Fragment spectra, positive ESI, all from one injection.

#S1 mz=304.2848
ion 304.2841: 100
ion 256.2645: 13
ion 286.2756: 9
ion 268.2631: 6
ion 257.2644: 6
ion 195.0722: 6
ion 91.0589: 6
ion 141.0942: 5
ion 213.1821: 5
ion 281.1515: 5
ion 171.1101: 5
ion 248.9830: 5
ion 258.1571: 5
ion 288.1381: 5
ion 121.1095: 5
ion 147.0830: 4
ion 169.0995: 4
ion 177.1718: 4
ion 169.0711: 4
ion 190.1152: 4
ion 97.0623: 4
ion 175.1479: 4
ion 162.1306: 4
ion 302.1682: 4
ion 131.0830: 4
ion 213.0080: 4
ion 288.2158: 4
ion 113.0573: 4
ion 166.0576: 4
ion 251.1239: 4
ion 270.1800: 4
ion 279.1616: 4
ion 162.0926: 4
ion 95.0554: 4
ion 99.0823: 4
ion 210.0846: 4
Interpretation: Best ion formula, uncertain: C17H38NO3+. Elutes at 5.2 min.

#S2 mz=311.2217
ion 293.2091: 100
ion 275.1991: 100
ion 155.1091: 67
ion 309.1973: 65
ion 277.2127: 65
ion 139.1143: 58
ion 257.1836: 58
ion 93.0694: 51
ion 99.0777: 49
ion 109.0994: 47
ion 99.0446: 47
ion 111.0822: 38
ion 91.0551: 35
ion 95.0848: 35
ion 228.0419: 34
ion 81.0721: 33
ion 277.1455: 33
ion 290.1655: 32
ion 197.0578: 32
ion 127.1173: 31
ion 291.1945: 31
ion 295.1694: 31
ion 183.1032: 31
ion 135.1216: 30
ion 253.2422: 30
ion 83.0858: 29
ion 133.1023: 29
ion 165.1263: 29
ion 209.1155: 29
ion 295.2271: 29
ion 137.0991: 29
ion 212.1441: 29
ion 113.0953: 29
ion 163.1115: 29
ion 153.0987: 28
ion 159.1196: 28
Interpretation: The ion is C18H31O4+. Some main peaks are unassigned, so the spectrum may be mixed. Elutes at 5.2 min.

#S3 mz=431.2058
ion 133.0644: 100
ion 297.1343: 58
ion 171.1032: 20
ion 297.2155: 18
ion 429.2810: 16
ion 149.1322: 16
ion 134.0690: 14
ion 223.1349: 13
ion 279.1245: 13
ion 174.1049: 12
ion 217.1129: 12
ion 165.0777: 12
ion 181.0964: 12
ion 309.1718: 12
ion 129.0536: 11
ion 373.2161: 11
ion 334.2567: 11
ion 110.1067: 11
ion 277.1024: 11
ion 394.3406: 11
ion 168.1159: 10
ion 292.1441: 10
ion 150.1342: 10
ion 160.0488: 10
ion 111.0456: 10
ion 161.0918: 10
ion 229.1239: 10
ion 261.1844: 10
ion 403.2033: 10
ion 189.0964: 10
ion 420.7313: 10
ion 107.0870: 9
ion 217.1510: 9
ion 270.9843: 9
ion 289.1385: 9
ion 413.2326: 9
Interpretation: Best ion formula, uncertain: C24H31O7+. A better scan would help confirm this. Estimated probability 0.73. Elutes at 5.2 min.
Annotated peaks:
- 309.1718: C17H25O5+ (loss of C7H6O2)
- 297.1343: C15H21O6+ (loss of C9H10O)
- 292.1441: C20H20O2+•
- 279.1245: C15H19O5+ (loss of C9H12O2)
- 261.1844: C17H25O2+ (loss of C7H6O5)
- 174.1049: C12H14O+•
- 149.1322: C11H17+
- 133.0644: C9H9O+
- 129.0536: C6H9O3+

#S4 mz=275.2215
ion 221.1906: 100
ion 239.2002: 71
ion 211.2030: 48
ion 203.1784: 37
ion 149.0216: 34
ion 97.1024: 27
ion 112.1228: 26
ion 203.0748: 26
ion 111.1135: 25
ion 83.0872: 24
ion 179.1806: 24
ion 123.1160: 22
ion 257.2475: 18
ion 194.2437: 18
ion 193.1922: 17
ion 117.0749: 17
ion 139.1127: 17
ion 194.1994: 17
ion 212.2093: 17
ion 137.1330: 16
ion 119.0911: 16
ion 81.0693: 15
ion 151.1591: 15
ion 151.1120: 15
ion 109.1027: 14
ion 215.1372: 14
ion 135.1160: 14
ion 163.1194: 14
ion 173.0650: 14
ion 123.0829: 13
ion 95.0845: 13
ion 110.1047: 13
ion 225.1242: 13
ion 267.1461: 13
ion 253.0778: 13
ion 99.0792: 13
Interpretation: The ion is C15H31O4+. Some main peaks are unassigned, so the spectrum may be mixed. Elutes at 5.1 min.

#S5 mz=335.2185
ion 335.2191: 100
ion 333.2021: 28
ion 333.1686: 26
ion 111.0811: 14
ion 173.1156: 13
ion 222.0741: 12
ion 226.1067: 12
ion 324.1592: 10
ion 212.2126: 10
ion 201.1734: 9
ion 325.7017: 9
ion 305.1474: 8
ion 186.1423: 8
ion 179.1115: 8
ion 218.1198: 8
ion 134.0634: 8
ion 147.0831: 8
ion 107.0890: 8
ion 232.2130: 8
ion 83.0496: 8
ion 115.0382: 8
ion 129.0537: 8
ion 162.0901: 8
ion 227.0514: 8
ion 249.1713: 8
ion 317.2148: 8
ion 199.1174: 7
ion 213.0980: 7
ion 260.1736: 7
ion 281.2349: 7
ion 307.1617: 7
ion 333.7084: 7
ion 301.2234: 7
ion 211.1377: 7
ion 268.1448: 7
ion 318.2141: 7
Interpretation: Best ion formula, uncertain: C18H32NaO4+. A better scan would help confirm this. Elutes at 5.1 min.

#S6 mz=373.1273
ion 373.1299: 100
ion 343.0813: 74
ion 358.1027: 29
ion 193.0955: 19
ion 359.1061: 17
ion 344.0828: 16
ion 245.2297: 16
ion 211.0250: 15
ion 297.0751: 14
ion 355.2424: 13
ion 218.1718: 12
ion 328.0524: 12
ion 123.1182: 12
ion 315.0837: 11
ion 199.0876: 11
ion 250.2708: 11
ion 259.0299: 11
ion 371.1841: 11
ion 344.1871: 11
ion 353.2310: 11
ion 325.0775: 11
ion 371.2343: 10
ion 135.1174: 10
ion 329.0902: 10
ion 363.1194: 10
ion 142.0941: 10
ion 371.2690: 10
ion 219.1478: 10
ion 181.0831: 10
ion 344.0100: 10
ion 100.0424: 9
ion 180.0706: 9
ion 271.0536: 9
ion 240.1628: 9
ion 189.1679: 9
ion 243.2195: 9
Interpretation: Likely formula C20H20O7 ([M+H]+, ion C20H21O7+). Elutes at 5.2 min.

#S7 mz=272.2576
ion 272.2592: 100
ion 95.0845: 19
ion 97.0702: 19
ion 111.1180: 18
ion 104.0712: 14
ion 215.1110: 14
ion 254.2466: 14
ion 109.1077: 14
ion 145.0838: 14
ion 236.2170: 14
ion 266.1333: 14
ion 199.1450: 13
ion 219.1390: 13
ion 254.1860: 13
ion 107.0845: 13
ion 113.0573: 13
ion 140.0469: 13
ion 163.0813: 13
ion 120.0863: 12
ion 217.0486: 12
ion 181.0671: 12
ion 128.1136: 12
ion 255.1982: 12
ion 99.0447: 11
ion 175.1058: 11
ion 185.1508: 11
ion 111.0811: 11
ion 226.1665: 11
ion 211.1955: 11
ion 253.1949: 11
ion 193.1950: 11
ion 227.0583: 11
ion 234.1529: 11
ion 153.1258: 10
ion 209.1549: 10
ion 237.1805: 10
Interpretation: Best ion formula, uncertain: C16H34NO2+. Some main peaks are unassigned, so the spectrum may be mixed. Elutes at 5.0 min.

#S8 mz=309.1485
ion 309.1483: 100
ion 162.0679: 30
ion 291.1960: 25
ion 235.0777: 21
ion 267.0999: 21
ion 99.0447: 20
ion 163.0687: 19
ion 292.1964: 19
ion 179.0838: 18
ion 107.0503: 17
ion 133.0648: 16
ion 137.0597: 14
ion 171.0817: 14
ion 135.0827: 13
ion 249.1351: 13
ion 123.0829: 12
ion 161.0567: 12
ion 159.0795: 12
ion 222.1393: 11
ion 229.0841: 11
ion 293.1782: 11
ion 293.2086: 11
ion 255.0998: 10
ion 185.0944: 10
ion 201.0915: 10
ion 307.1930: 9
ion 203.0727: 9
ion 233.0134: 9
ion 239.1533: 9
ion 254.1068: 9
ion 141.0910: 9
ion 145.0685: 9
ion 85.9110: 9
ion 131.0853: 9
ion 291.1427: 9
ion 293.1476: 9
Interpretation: Best ion formula, uncertain: C20H21O3+. Elutes at 5.0 min.

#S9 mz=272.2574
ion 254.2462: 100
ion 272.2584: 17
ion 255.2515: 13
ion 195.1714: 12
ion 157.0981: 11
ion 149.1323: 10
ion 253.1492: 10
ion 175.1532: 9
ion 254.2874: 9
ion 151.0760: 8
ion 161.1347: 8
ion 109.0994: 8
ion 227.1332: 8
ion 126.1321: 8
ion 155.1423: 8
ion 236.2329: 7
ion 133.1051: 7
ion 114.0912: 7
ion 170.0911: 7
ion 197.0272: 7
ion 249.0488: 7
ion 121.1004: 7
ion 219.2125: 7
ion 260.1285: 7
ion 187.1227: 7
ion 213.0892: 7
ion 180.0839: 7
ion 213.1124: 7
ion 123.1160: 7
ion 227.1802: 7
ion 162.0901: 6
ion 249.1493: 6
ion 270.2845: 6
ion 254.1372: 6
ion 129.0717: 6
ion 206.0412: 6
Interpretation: Best ion formula, uncertain: C16H34NO2+. Estimated probability 0.54. Elutes at 5.1 min.
Annotated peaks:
- 272.2584: C16H34NO2+ (precursor)
- 254.2462: C16H32NO+ (loss of H2O)
- 155.1423: C10H19O+ (loss of C6H15NO)
- 149.1323: C11H17+ (loss of C5H17NO2)
- 123.1160: C9H15+ (loss of C7H19NO2)
- 121.1004: C9H13+ (loss of C7H21NO2)
- 114.0912: C6H12NO+ (loss of C10H22O)

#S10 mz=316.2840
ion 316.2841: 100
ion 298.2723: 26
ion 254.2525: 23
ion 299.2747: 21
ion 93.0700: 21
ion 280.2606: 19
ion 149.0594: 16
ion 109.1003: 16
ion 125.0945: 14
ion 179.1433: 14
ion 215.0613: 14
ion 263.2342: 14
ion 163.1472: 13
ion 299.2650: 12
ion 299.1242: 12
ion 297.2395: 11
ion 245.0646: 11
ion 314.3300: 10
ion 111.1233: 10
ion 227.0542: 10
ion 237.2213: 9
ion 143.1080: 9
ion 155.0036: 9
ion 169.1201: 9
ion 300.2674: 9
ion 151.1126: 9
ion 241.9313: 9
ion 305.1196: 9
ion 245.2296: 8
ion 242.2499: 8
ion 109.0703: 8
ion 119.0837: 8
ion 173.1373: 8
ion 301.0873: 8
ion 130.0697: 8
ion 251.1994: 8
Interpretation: Best ion formula, uncertain: C18H38NO3+. Elutes at 5.3 min.

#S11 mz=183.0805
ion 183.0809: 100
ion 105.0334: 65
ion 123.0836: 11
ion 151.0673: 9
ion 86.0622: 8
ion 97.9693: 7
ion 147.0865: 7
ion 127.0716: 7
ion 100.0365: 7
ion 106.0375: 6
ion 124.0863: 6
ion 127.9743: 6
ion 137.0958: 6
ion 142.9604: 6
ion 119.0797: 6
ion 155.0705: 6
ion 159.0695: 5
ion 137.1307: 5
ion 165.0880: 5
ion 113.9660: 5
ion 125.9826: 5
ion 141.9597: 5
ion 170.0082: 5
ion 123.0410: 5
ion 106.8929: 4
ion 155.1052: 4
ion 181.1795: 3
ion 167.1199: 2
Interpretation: Tentatively Benzophenone, O=C(c1ccccc1)c1ccccc1 (C13H10O, [M+H]+). Likely class: Benzene and substituted derivatives. Estimated probability 0.56. Elutes at 5.2 min.
Possible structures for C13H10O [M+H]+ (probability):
- Benzophenone, O=C(c1ccccc1)c1ccccc1, p=0.56
- none of these, p=0.44
Annotated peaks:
- 183.0809: C13H11O+ (precursor)
- 105.0334: C7H5O+ (loss of C6H6)

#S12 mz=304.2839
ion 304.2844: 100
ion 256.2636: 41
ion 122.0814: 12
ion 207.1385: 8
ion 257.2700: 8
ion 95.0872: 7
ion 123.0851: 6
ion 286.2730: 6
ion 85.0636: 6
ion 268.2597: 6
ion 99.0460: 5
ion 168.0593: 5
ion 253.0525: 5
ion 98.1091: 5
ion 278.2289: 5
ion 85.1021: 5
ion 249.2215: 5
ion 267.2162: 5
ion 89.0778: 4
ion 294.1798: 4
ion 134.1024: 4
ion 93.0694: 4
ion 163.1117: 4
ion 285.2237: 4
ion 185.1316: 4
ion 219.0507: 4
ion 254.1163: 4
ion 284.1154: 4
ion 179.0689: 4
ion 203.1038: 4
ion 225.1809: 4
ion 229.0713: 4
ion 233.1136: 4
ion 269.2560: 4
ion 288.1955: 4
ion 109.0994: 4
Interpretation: Best ion formula, uncertain: C17H38NO3+. A better scan would help confirm this. Elutes at 5.2 min.

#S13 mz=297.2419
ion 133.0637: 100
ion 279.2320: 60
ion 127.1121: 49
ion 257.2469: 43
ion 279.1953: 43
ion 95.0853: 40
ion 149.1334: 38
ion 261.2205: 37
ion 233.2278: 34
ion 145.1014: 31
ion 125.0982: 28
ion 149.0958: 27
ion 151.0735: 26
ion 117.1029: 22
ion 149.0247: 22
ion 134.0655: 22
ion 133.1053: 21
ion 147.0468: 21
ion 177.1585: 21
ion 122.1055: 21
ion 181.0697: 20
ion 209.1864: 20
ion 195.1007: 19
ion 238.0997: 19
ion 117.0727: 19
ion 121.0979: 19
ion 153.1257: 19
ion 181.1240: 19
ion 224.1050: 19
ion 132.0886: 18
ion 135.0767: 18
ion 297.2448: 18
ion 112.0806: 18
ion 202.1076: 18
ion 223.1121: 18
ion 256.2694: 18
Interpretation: Best ion formula, uncertain: C18H33O3+. Elutes at 5.1 min.

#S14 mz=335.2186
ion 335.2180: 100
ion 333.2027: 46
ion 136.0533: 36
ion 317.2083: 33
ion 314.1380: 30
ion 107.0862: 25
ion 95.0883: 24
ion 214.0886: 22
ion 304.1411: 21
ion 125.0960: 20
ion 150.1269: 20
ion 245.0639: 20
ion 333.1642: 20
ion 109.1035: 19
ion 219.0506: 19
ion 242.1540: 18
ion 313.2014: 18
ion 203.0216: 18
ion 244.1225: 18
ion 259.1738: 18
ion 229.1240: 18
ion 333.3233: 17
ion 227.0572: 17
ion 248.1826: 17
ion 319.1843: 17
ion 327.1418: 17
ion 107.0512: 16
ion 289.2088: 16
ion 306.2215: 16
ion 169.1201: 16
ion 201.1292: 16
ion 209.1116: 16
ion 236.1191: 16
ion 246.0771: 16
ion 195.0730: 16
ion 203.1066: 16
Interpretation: Best ion formula, uncertain: C18H32NaO4+. A better scan would help confirm this. Some main peaks are unassigned, so the spectrum may be mixed. Elutes at 5.3 min.

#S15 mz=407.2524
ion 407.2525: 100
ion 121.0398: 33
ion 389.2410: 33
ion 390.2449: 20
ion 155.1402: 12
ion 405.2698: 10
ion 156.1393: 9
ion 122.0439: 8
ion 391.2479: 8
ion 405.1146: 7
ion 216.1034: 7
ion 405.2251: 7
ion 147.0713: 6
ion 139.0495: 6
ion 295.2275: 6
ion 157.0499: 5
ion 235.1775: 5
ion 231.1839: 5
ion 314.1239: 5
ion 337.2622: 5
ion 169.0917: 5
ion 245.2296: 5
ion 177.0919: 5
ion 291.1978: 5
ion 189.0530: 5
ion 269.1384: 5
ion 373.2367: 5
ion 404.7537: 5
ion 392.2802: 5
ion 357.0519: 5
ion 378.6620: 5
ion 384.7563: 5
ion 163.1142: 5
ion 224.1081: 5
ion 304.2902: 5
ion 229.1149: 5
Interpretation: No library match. Formula: undetermined. Neutral losses: H2O to 389.2410. By mass alone: 156.1393 C9H18NO+, 139.0495 C6H7N2O2+. Elutes at 5.2 min.

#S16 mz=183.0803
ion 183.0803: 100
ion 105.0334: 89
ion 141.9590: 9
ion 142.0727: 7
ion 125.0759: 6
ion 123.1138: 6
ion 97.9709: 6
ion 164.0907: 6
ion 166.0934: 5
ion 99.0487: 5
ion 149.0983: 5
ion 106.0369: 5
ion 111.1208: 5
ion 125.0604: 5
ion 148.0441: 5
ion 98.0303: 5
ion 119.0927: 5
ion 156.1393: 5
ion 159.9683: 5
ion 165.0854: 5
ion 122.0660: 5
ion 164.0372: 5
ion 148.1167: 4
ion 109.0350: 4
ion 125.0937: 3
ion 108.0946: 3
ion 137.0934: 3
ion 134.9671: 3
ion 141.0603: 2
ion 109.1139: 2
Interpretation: Tentatively Benzophenone, O=C(c1ccccc1)c1ccccc1 (C13H10O, [M+H]+). Likely class: Benzene and substituted derivatives. Estimated probability 0.56. Elutes at 5.3 min.
Possible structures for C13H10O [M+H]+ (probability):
- Benzophenone, O=C(c1ccccc1)c1ccccc1, p=0.56
- none of these, p=0.44
Annotated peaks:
- 183.0803: C13H11O+ (precursor)
- 105.0334: C7H5O+ (loss of C6H6)

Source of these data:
Sample origin: Homo sapiens
Instrument: maXis
Preparation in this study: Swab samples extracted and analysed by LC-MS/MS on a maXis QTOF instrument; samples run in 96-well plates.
Material: skin of right hand
Dataset: Amazon skin and environmental samples
Keywords: Amazon, skin, environment
